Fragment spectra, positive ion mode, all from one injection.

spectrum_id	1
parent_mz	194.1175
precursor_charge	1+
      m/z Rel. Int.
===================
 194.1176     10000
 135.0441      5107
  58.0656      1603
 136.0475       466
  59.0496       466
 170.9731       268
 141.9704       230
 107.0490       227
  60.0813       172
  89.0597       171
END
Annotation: Likely formula C11H16NO2 ([M]+, ion C11H16NO2+). RT 1.6 min.
Possible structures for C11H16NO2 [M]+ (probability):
(4-carboxyphenyl)methyl-trimethylazanium, C[N+](C)(C)Cc1ccc(C(=O)O)cc1 56%
(3-carboxyphenyl)methyl-trimethylazanium, C[N+](C)(C)Cc1cccc(C(=O)O)c1 6%
none of these 38%
Annotated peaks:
194.1176 C11H16NO2+ precursor
135.0441 C8H7O2+ loss of C3H9N
107.0490 C7H7O+ loss of C4H9NO
59.0496 C3H7O+ loss of C8H9NO
58.0656 C3H8N+ loss of C8H8O2

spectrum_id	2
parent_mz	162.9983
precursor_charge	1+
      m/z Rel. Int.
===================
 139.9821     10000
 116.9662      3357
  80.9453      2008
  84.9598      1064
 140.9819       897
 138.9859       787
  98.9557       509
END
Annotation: Reads as inorganic or metal-containing ion. RT 1.6 min.

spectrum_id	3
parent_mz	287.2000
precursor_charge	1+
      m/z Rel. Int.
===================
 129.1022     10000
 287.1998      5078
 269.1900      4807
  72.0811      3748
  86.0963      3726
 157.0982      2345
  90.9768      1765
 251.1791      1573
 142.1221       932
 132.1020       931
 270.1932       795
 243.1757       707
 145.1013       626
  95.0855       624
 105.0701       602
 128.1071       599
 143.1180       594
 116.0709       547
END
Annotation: Losses from the precursor: H2O to 269.1900, 2 H2O to 251.1791. By mass alone: 145.1013 C11H13+, 105.0701 C8H9+, 95.0855 C7H11+, 86.0963 C5H12N+, 72.0811 C4H10N+. Possible markers: 86.0963 (leucine or isoleucine immonium). RT 1.8 min.

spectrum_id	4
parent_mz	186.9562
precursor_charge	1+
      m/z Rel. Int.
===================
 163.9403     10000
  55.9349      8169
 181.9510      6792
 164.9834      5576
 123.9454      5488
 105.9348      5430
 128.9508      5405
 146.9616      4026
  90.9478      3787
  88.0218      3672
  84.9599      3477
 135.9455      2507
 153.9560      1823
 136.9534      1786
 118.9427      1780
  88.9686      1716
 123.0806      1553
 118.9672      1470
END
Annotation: Reads as inorganic or metal-containing ion. RT 1.5 min.

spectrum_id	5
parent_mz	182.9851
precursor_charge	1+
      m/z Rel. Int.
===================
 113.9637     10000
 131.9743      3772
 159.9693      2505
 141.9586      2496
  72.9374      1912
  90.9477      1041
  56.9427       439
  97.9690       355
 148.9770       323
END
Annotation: Reads as inorganic or metal-containing ion. RT 1.7 min.

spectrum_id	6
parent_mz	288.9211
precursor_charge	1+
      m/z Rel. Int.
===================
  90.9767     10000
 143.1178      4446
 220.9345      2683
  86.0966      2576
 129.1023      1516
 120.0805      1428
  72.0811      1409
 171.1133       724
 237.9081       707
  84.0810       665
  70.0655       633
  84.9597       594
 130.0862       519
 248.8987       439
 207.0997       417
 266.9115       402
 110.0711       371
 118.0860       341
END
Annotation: Reads as inorganic or metal-containing ion. A better scan would help confirm this. RT 1.6 min.

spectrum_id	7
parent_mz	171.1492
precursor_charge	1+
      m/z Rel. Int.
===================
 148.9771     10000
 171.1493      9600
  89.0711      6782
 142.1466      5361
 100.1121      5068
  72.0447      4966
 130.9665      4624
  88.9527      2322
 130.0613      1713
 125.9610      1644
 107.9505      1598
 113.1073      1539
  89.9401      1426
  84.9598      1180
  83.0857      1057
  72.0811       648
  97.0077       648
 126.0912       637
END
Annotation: Likely formula C9H18N2O ([M+H]+, ion C9H19N2O+). RT 1.8 min.
Possible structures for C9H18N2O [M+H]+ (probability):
2-amino-N-cyclohexylpropanamide, CC(N)C(=O)NC1CCCCC1 20%
1-Cyclohexyl-3-ethylurea, CCNC(=O)NC1CCCCC1 8%
none of these 72%
Annotated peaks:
171.1493 C9H19N2O+ precursor
126.0912 C7H12NO+ loss of C2H7N
113.1073 C6H13N2+ loss of C3H6O
100.1121 C6H14N+ loss of C3H5NO
89.0711 C3H9N2O+ loss of C6H10
83.0857 C6H11+ loss of C3H8N2O
72.0811 C4H10N+ loss of C5H9NO
72.0447 C3H6NO+ loss of C6H13N

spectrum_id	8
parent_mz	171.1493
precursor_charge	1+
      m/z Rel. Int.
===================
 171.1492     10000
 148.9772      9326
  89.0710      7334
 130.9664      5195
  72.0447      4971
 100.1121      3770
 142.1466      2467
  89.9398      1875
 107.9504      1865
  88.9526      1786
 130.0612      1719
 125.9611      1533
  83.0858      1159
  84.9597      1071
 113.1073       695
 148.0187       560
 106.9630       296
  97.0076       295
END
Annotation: Likely formula C9H18N2O ([M+H]+, ion C9H19N2O+). RT 1.4 min.

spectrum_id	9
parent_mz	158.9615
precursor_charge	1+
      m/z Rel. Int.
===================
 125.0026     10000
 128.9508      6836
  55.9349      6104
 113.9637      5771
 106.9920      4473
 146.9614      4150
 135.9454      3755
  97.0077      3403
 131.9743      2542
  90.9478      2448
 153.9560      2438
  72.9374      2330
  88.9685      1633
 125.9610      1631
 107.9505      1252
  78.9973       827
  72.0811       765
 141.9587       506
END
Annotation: Reads as inorganic or metal-containing ion. RT 1.5 min.

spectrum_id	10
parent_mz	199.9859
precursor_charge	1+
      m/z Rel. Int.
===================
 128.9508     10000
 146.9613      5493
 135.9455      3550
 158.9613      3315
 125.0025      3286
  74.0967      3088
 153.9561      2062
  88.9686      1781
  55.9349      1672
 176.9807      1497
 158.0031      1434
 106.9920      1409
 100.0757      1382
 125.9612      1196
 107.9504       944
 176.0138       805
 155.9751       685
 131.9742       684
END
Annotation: Reads as inorganic or metal-containing ion. RT 1.7 min.

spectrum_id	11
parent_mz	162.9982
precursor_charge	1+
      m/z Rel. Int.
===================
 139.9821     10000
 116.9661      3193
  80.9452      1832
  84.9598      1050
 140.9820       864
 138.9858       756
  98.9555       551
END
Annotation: Reads as inorganic or metal-containing ion. RT 1.4 min.

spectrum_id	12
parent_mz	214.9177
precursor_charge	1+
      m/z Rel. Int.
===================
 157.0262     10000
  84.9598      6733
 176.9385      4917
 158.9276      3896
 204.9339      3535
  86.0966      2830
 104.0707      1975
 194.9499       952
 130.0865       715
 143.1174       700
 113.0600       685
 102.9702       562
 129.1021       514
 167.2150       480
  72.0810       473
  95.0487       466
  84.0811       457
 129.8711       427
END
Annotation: Reads as inorganic or metal-containing ion. RT 1.4 min.

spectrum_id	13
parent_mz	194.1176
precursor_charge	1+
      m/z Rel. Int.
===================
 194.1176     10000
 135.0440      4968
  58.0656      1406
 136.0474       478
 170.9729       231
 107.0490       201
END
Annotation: Likely formula C11H16NO2 ([M]+, ion C11H16NO2+). RT 1.5 min.
Possible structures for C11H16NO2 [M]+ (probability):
(4-carboxyphenyl)methyl-trimethylazanium, C[N+](C)(C)Cc1ccc(C(=O)O)cc1 57%
(3-carboxyphenyl)methyl-trimethylazanium, C[N+](C)(C)Cc1cccc(C(=O)O)c1 6%
none of these 37%
Annotated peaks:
194.1176 C11H16NO2+ precursor
135.0440 C8H7O2+ loss of C3H9N
107.0490 C7H7O+ loss of C4H9NO
58.0656 C3H8N+ loss of C8H8O2

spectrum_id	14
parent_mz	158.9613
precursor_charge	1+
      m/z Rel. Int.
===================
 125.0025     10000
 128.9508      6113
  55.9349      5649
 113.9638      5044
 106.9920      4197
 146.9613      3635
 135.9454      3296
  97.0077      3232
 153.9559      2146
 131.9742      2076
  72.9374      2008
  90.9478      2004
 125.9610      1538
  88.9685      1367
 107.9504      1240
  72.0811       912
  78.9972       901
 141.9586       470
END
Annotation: Reads as inorganic or metal-containing ion. RT 1.7 min.

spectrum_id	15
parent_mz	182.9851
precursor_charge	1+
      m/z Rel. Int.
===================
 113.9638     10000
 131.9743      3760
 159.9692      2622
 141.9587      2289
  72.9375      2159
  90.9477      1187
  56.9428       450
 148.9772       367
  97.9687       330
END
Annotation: Reads as inorganic or metal-containing ion. RT 1.4 min.

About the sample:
Organism or sample type: Mus musculus
MS platform: Q Exactive
Preparation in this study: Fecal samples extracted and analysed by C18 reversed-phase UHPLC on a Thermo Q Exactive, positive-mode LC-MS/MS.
Strain: C57BL/6N
Method: C18 RP UHPLC, Q Exactive, positive mode
Medium: high-fat diet
Time: day 4 of sleep disruption
Material: feces
Latitude and longitude as deposited: 42.06 N, 87.67 W
Treatment: sleep disruption
Project: ONR MouseStudy
